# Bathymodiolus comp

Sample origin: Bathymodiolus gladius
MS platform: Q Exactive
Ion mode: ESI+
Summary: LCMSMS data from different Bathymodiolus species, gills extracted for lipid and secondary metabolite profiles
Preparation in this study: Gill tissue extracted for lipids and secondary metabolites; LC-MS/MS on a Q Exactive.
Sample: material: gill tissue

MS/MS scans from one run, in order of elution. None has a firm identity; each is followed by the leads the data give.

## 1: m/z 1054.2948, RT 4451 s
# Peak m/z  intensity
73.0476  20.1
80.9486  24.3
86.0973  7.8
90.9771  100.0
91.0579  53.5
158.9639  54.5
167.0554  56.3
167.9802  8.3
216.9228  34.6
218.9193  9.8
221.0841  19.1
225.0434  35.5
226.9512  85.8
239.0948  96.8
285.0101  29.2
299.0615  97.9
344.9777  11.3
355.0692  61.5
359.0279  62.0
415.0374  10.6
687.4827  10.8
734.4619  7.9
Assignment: Likely siloxane background ion. Confidence 0.95.

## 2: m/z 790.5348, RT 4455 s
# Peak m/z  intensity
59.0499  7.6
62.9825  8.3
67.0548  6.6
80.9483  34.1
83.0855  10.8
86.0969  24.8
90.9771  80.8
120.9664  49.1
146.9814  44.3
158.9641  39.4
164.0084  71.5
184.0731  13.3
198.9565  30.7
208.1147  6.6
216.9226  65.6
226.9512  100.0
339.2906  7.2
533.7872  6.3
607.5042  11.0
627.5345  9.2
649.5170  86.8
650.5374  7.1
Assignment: Best ion formula, uncertain: C43H78NNaO8P+. Some main peaks are unassigned, so the spectrum may be mixed.

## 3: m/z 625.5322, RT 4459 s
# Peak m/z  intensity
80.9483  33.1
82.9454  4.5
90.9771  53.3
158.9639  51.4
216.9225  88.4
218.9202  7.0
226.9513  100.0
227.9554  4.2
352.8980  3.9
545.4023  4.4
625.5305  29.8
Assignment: Likely inorganic or metal-containing ion. Confidence 0.80.

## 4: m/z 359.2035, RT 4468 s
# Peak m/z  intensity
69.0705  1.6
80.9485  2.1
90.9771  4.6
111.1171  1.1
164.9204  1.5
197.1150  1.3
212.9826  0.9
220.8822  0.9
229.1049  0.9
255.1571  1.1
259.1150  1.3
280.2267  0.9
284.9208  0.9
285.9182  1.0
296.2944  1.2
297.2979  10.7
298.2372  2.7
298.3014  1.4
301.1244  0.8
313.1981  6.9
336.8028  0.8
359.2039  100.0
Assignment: Neutral losses: CH2O2 to 313.1981. Small ions: 111.1171 C8H15+, 69.0705 C5H9+. No confident formula. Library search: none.

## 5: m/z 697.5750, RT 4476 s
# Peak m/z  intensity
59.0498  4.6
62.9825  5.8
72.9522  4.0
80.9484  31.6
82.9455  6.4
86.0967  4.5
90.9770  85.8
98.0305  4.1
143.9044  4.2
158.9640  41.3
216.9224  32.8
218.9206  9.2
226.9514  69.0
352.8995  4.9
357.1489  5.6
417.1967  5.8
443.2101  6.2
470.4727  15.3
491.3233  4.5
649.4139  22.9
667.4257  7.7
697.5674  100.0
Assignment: Likely inorganic or metal-containing ion. Confidence 0.80.

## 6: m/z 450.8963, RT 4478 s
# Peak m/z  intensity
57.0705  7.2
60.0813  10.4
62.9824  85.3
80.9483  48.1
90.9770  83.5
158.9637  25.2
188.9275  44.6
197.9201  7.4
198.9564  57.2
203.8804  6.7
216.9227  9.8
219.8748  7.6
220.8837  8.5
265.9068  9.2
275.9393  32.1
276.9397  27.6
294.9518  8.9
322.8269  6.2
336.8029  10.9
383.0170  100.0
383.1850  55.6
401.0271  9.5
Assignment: Likely inorganic or metal-containing ion. Confidence 0.80.

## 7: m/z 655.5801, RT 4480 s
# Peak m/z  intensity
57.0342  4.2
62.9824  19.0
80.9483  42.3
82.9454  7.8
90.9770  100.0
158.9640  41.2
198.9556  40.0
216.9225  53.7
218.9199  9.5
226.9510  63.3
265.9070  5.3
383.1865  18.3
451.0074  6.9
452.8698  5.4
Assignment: Likely inorganic or metal-containing ion. Confidence 0.65.

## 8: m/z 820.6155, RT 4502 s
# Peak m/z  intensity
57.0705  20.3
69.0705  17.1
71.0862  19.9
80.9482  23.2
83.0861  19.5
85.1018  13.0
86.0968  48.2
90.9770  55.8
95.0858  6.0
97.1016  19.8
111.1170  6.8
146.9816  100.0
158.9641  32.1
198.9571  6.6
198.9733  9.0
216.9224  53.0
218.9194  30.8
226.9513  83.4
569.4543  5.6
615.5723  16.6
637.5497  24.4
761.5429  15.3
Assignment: A weak lead: PC O-38:3, C46H88NO7P, [M+Na]+. Confidence 0.53.
Fragment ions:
57.0705 = C4H9+
69.0705 = C5H9+
71.0862 = C5H11+
83.0861 = C6H11+
85.1018 = C6H13+
86.0968 = C5H12N+
95.0858 = C7H11+
97.1016 = C7H13+
111.1170 = C8H15+
146.9816 = C2H5NaO4P+

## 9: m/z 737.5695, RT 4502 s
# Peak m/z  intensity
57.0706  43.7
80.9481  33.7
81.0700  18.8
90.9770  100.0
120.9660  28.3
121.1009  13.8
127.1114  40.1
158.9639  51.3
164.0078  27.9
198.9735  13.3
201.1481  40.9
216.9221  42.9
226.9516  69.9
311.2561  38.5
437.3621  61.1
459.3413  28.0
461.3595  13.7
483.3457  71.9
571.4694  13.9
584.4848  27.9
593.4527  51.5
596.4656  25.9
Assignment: Small ions: 81.0700 C6H9+, 57.0706 C4H9+. No confident formula. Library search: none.

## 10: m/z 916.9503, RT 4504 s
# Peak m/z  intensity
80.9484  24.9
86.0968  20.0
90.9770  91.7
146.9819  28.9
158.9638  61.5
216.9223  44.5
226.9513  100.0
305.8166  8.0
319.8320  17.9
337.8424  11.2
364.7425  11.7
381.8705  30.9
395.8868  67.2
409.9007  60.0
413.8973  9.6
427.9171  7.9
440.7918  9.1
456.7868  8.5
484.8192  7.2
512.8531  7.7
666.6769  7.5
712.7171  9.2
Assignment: Small ions: 86.0968 C5H12N+. No confident formula. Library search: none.

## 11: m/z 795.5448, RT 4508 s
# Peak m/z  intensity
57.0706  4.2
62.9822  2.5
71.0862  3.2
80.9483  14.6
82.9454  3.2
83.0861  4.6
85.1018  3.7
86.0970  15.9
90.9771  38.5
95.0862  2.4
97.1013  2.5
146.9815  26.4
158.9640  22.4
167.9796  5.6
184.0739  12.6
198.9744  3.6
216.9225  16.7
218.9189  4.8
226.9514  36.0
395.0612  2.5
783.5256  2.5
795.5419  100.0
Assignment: Small ions: 97.1013 C7H13+, 95.0862 C7H11+, 86.0970 C5H12N+, 85.1018 C6H13+, 83.0861 C6H11+, 71.0862 C5H11+. No confident formula. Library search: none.

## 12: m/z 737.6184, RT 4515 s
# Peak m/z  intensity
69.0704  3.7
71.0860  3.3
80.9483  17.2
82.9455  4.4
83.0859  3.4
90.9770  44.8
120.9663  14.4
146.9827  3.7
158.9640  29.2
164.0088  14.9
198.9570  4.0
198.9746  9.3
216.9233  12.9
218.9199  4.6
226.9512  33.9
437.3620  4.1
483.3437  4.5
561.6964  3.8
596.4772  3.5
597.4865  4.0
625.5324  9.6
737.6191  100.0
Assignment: Small ions: 83.0859 C6H11+, 71.0860 C5H11+, 69.0704 C5H9+. No confident formula. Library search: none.

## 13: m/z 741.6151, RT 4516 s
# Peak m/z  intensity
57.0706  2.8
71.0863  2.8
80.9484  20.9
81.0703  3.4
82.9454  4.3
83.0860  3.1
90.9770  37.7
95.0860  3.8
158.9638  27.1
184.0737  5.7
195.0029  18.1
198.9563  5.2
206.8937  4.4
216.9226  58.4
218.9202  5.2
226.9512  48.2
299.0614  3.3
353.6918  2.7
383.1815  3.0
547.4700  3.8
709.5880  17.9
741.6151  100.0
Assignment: Small ions: 95.0860 C7H11+, 83.0860 C6H11+, 81.0703 C6H9+. No confident formula. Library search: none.

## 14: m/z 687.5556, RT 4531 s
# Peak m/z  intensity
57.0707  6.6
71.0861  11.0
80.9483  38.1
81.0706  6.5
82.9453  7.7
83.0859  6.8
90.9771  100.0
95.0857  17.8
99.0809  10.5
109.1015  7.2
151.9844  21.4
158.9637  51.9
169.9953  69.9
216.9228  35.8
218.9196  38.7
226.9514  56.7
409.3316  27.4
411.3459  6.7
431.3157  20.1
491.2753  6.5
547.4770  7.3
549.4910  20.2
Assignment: Small ions: 109.1015 C8H13+, 99.0809 C6H11O+, 95.0857 C7H11+, 83.0859 C6H11+, 81.0706 C6H9+, 71.0861 C5H11+. No confident formula. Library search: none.

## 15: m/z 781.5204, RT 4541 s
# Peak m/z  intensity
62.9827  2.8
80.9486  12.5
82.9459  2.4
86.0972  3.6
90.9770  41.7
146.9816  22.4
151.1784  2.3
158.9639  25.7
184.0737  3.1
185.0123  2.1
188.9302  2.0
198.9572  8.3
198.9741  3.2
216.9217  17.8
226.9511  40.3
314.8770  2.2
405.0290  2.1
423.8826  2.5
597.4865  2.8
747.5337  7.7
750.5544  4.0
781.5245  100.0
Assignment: Neutral losses: H2S to 747.5337. Small ions: 86.0972 C5H12N+. No confident formula. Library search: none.

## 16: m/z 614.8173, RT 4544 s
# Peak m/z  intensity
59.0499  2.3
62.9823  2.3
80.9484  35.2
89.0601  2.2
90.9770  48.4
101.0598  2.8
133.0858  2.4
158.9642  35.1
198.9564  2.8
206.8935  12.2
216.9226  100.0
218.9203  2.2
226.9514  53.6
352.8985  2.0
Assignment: Likely inorganic or metal-containing ion. Confidence 0.80.

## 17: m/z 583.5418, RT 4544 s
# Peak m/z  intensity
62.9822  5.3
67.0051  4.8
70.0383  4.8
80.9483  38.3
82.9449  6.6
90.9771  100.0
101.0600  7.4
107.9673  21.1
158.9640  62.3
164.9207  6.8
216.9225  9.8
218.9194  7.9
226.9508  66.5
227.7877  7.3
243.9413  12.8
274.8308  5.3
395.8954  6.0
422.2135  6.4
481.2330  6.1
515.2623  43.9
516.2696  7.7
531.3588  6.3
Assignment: Likely inorganic or metal-containing ion. Confidence 0.80.

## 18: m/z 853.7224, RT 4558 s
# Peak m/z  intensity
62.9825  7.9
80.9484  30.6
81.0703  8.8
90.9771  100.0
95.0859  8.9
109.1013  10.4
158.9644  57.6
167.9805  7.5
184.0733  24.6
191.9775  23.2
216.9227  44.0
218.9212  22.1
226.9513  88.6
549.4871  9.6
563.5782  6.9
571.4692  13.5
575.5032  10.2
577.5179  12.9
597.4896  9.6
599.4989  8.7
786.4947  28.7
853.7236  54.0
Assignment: Ion formula C53H98NaO6+; adduct and structure open. Some main peaks are unassigned, so the spectrum may be mixed.

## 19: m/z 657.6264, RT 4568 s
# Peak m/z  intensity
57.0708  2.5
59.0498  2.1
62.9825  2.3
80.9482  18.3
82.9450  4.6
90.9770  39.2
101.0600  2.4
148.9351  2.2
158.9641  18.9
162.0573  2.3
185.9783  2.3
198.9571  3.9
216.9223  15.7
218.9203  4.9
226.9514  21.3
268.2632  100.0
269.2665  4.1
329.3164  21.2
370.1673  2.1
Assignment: Best ion formula, uncertain: C38H81N4O4+. Confidence 0.87.
Fragment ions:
329.3164 = C19H41N2O2+
Possible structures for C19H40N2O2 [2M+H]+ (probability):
N,N-dimethyl-3-(tetradecanoylamino)propan-1-amine oxide, CCCCCCCCCCCCCC(=O)NCCC[N+](C)(C)[O-]: 30%
other: 70%

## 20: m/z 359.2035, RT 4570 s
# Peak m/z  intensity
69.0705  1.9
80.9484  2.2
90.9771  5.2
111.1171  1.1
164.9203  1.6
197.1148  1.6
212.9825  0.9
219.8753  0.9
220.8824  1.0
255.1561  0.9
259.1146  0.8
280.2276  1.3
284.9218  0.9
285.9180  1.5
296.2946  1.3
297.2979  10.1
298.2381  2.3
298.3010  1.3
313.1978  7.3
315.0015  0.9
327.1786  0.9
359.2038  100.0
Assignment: Small ions: 111.1171 C8H15+, 69.0705 C5H9+. No confident formula. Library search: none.

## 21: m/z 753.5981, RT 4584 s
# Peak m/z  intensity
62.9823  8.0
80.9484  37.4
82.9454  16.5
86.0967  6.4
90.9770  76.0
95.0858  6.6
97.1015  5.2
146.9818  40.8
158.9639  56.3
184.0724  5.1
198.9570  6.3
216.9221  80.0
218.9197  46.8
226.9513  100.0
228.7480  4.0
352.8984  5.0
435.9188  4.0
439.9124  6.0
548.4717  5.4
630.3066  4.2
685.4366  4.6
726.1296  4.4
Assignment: Small ions: 97.1015 C7H13+, 95.0858 C7H11+, 86.0967 C5H12N+. No confident formula. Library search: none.

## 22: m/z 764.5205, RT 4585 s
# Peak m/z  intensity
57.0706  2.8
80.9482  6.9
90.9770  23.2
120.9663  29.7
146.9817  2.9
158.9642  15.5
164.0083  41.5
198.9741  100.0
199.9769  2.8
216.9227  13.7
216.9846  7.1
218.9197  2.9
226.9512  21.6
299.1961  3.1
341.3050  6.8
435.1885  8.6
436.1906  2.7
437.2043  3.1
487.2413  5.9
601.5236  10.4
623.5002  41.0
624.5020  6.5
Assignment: Ion formula C41H76NNaO8P+; adduct and structure open.
